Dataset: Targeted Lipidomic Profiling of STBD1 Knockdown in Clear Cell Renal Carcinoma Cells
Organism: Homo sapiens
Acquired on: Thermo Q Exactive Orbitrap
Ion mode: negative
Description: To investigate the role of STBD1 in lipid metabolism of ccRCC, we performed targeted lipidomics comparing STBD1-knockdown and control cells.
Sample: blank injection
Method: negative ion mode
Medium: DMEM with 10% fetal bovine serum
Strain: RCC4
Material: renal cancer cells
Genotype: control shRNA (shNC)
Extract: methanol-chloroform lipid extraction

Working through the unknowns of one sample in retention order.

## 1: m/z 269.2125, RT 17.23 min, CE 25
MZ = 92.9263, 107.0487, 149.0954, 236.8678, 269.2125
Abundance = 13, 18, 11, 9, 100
Tentative composition C16H29O3-. A better scan would help confirm this. The spectrum may be mixed.

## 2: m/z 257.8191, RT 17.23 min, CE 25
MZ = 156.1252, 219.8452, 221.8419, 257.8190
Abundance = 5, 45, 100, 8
Likely inorganic or metal-containing ion. A better scan would help confirm this. (p = 0.78)

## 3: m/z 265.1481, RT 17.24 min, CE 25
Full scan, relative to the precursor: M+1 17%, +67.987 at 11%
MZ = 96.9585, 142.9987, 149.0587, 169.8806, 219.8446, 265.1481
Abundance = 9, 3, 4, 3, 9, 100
Likely inorganic or metal-containing ion. A better scan would help confirm this. (p = 0.78)

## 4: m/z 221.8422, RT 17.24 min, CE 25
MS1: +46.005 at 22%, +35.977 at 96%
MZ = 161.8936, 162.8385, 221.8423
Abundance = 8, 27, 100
Likely inorganic or metal-containing ion. A better scan would help confirm this. (p = 0.78)

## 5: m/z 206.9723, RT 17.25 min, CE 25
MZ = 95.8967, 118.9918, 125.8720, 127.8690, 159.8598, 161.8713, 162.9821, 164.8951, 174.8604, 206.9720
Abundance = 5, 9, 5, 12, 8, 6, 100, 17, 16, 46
Likely inorganic or metal-containing ion. (p = 0.80)

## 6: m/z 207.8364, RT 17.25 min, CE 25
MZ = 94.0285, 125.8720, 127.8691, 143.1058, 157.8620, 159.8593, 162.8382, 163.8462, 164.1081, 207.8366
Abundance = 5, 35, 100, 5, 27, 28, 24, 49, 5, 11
Likely inorganic or metal-containing ion. (p = 0.80)

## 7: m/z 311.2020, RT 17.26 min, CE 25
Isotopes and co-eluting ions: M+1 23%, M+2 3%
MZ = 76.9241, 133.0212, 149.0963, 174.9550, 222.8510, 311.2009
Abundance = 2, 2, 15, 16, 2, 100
Likely formula C21H28O2 ([M-H]-, ion C21H27O2-).

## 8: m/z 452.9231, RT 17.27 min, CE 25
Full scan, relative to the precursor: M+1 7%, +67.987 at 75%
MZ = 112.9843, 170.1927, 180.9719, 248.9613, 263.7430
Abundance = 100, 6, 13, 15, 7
Reads as salt cluster ion (C7H7O14Na6-). (p = 0.91)
